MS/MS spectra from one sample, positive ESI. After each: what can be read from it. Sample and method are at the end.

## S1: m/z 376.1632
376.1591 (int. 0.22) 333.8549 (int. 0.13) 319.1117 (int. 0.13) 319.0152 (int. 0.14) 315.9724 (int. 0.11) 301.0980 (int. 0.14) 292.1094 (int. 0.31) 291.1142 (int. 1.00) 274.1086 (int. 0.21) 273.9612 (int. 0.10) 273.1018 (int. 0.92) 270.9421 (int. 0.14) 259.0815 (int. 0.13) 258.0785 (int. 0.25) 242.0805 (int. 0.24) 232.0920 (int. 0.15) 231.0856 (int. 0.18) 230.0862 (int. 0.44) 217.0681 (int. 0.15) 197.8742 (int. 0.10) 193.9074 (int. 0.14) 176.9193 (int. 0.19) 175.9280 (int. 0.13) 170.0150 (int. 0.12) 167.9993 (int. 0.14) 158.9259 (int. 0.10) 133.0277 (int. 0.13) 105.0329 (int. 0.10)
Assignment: Ion C22H22N3O3+, likely [M+H]+ of C22H21N3O3; structure open. Likely class: Harmala alkaloids. Elutes at 299 s.
Ranked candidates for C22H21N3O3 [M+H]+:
0.38 COc1cccc(-c2nc(C(=O)NCCCO)cc3c2[nH]c2ccccc23)c1
0.13 COCCNC(=O)c1cc2c([nH]c3ccccc32)c(-c2ccc(OC)cc2)n1
0.11 COc1ccccc1-c1nc(C(=O)NCCCO)cc2c1[nH]c1ccccc12
0.10 COc1ccc(-c2nc(C(=O)NCCCO)cc3c2[nH]c2ccccc23)cc1
0.28 none of these
Peak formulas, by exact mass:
301.0980: C19H13N2O2+ (C3H9NO lost)
291.1142: C18H15N2O2+ (C4H7NO lost)
273.1018: C18H13N2O+
242.0805: C14H12NO3+
133.0277: C8H5O2+
105.0329: C7H5O+

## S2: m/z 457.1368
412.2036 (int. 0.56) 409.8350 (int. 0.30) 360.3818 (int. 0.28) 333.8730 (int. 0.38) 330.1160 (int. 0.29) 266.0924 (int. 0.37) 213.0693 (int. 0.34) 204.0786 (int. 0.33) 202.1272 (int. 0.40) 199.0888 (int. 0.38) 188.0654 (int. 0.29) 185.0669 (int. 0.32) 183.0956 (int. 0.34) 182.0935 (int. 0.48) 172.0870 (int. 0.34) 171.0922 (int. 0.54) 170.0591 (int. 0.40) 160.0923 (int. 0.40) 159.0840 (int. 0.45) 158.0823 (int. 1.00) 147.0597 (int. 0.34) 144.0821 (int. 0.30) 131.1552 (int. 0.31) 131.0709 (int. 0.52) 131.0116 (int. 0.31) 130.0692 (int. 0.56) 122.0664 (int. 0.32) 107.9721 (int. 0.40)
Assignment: Best ion formula, uncertain: C26H21N2O6+. Elutes at 303 s.

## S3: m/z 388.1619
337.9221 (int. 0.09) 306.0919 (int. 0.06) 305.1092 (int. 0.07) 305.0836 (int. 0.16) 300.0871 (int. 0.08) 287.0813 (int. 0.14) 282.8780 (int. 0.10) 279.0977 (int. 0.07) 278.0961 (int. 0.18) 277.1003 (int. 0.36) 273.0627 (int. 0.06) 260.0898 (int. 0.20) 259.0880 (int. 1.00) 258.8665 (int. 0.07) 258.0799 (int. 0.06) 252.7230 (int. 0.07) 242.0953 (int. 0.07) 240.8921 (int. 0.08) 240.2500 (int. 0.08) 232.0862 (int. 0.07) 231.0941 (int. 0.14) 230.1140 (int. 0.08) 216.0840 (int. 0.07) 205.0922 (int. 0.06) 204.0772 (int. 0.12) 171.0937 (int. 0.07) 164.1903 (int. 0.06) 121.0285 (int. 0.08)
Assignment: Best ion formula, uncertain: C23H22N3O3+. This scan alone may not settle the call. Elutes at 304 s.
Peak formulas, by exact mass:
306.0919: C22H12NO+ (CH10N2O2 lost)
305.1092: C22H13N2+ (CH9NO3 lost)
287.0813: C18H11N2O2+
259.0880: C17H11N2O+
232.0862: C15H10N3+
231.0941: C16H11N2+
204.0772: C10H10N3O2+
171.0937: C11H11N2+
121.0285: C7H5O2+

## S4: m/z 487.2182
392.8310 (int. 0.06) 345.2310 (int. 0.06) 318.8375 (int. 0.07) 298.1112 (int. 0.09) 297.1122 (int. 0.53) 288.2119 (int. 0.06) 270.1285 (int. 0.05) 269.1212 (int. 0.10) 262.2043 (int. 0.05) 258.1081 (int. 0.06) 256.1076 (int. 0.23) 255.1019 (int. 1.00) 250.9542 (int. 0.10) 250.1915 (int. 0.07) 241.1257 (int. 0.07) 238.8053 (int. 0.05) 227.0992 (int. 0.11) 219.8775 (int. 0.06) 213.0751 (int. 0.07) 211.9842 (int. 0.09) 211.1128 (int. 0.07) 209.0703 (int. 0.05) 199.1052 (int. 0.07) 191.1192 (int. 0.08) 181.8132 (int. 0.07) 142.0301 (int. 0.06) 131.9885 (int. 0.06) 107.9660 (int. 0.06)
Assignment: Best ion formula, uncertain: C29H31N2O5+. Likely class: Coumarins and derivatives. Elutes at 307 s.
Peak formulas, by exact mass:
297.1122: C18H17O4+
270.1285: C20H16N+
255.1019: C16H15O3+
241.1257: C16H17O2+
213.0751: C10H13O5+
211.1128: C15H15O+
209.0703: C13H9N2O+
191.1192: C11H15N2O+

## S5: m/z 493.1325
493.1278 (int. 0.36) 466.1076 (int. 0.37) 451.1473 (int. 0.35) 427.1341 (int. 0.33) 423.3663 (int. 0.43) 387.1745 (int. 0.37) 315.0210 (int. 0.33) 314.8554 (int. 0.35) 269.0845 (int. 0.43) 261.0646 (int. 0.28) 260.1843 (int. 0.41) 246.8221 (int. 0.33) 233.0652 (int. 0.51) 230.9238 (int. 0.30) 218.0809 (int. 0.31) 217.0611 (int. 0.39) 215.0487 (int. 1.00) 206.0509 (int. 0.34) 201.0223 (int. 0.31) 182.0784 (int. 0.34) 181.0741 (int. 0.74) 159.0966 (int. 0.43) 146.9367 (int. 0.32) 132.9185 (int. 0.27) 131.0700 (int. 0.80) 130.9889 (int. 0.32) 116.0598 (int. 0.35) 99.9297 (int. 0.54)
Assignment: Tentatively Cc1c(OCC(=O)NC(Cc2c[nH]c3ccccc23)C(=O)O)ccc2c1oc(=O)c1ccccc12 (C27H22N2O6, [M+Na]+). Likely class: Carboxylic acids and derivatives. This ion alone may not settle the call. Elutes at 312 s.
Peak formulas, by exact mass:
427.1341: C25H19N2O5+ (C2H3NaO lost)
181.0741: C10H10N2Na+
131.0700: C6H11O3+

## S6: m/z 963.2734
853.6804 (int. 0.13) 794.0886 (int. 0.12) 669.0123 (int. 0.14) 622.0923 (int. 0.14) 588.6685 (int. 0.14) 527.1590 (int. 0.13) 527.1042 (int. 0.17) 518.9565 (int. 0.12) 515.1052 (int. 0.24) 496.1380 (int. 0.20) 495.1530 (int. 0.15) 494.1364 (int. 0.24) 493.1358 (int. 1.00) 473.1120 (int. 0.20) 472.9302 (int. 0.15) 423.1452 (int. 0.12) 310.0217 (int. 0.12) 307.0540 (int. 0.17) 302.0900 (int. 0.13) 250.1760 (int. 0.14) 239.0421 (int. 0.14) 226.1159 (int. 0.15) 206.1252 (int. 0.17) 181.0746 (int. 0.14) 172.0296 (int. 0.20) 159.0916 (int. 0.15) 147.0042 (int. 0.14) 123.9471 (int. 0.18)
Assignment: Tentatively Cc1c(OCC(=O)NC(Cc2c[nH]c3ccccc23)C(=O)O)ccc2c1oc(=O)c1ccccc12 (C27H22N2O6, [2M+Na]+). Likely class: Carboxylic acids and derivatives. This ion alone may not settle the call. Elutes at 312 s.
Peak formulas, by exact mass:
226.1159: C8H17N3NaO3+
206.1252: C9H17N3NaO+

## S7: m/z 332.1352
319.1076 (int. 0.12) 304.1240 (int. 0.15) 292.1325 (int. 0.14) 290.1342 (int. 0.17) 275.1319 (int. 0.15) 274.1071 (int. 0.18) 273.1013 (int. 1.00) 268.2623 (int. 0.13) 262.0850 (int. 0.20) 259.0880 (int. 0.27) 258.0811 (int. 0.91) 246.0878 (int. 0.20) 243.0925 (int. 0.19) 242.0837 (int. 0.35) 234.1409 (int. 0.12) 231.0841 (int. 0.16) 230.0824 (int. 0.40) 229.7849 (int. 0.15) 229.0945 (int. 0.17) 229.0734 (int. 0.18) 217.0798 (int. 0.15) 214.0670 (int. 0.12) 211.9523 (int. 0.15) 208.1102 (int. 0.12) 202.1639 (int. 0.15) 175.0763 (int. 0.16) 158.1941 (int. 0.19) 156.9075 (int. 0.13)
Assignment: Best ion formula, uncertain: C20H18N3O2+. This scan alone may not settle the call. Elutes at 319 s.
Ranked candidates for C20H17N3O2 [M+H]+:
0.27 CNC(=O)c1cc2c([nH]c3ccccc32)c(-c2ccc(OC)cc2)n1
0.05 CNC(=O)c1cc2c([nH]c3ccccc32)c(-c2cccc(OC)c2)n1 (in silico)
0.68 none of these
Peak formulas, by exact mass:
292.1325: C19H18NO2+ (CN2 lost)
273.1013: C18H13N2O+ (C2H5NO lost)
262.0850: C17H12NO2+ (C3H6N2 lost)
259.0880: C17H11N2O+ (C3H7NO lost)
243.0925: C17H11N2+ (C3H7NO2 lost)
175.0763: C11H11O2+

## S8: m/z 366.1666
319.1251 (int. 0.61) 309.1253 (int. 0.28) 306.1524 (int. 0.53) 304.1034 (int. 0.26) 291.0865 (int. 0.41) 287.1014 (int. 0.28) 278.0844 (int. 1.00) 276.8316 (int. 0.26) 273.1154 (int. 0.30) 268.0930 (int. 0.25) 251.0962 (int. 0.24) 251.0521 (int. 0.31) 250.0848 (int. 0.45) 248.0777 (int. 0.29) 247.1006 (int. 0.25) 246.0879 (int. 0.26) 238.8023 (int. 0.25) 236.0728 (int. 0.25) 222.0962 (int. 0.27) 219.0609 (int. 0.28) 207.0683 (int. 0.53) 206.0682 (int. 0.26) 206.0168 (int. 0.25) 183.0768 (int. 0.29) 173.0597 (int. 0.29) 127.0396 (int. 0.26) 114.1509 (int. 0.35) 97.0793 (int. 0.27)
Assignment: The ion is C22H24NO4+. This scan alone may not settle the call. Elutes at 331 s.

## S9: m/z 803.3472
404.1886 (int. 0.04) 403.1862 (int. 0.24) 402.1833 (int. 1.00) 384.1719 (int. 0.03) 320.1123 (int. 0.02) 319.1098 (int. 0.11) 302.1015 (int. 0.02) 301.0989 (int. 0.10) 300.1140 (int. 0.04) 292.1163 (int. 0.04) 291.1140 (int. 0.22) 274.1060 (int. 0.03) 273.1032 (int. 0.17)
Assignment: Tentatively COc1cccc(-c2nc(C(=O)NCC3CCCO3)cc3c2[nH]c2ccccc23)c1 or a related isomer (C24H23N3O3, [2M+H]+). This ion alone may not settle the call. Elutes at 335 s.
Peak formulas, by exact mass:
300.1140: C19H14N3O+
291.1140: C18H15N2O2+
273.1032: C18H13N2O+

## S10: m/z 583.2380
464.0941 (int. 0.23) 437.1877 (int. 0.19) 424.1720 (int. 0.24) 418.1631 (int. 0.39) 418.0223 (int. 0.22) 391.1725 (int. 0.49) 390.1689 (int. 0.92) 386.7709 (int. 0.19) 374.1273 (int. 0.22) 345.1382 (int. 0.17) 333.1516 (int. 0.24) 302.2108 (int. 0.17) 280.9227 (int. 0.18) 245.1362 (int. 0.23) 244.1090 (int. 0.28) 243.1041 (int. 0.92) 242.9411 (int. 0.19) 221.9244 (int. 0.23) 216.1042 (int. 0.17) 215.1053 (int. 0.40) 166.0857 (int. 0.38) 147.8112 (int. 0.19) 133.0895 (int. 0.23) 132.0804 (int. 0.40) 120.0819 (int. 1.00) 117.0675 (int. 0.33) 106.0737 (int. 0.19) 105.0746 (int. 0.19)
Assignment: Candidate ion formulas, none certain: C26H39N4O9S+ 0.14. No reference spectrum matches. Elutes at 337 s.

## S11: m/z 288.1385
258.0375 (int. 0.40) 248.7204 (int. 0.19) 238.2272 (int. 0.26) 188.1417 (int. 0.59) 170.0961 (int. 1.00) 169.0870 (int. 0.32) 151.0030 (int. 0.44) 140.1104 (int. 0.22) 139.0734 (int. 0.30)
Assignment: [M+H]+ of C20H17NO, probably Acetamide, N,N,2-triphenyl-, O=C(Cc1ccccc1)N(c1ccccc1)c1ccccc1. Some main peaks are unassigned, so the spectrum may be mixed. Elutes at 340 s.

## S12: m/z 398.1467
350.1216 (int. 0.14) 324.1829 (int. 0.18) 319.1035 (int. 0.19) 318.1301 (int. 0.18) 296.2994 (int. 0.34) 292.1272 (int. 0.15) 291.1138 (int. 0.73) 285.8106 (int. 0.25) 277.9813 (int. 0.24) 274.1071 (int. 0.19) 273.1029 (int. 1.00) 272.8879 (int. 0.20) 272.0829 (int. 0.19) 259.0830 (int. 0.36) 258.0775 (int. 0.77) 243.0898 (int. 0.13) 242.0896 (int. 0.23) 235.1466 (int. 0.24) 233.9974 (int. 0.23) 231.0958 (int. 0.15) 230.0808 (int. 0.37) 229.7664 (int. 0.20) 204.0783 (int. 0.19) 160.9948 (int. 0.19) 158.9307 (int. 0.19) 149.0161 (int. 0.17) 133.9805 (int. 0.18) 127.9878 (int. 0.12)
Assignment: Best ion formula, uncertain: C24H20N3O3+. Elutes at 349 s.

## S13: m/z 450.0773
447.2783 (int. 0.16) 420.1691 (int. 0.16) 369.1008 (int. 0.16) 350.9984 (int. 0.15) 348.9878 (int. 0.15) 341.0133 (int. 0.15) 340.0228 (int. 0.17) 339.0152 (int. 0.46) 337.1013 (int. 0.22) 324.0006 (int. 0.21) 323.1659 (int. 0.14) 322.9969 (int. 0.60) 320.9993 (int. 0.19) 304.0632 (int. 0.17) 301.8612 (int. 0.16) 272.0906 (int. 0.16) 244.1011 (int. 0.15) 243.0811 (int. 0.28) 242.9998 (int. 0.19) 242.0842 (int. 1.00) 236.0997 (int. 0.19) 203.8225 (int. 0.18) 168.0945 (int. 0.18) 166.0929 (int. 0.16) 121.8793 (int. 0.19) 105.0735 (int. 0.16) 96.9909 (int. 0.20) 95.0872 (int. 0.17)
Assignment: By mass alone: 95.0872 C7H11+. Candidate ion formulas, none certain: C19H20N3O6S2+ 0.18. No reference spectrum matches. Elutes at 356 s.

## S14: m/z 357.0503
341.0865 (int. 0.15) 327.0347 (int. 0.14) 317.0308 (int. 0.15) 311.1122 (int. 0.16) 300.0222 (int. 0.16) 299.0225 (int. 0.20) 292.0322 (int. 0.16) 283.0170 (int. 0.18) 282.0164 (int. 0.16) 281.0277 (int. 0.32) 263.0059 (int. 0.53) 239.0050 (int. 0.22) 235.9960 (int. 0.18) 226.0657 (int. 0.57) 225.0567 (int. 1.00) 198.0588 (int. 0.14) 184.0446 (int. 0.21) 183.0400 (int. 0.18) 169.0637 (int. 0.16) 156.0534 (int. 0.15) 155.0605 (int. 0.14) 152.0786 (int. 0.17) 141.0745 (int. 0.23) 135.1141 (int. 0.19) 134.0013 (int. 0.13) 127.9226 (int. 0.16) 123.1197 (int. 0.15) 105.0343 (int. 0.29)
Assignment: Best ion formula, uncertain: C20H14KO4+. This ion alone may not settle the call. Some main peaks are unassigned, so the spectrum may be mixed. Elutes at 364 s.

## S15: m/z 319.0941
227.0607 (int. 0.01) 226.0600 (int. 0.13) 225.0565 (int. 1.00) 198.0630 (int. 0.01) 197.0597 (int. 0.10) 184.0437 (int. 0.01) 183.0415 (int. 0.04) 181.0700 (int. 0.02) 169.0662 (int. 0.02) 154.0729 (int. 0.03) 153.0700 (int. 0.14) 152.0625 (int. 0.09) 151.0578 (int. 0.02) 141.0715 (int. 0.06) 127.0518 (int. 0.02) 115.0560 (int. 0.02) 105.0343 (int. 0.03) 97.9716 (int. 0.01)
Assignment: [M+H]+ of C20H14O4, probably Phenolphthalein, O=C1OC(c2ccc(O)cc2)(c2ccc(O)cc2)c2ccccc21. Elutes at 364 s.
Ranked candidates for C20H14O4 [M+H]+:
0.74 Phenolphthalein, O=C1OC(c2ccc(O)cc2)(c2ccc(O)cc2)c2ccccc21
0.04 2,10-dihydroxy-10-(4-hydroxyphenyl)anthracen-9-one, O=C1c2ccccc2C(O)(c2ccc(O)cc2)c2ccc(O)cc21
0.22 none of these
Peak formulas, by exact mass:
225.0565: C14H9O3+ (piece *C1(c2ccc(O)cc2)OC(=O)c2ccccc21)
197.0597: C13H9O2+
153.0700: C12H9+
141.0715: C11H9+

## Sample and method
Acquired on: maXis
This injection: run type: standard; method: Bruker maXis qTOF, positive ESI, C18 reversed phase LC-MS/MS
Data set: NIH Natural Products Library
Accession: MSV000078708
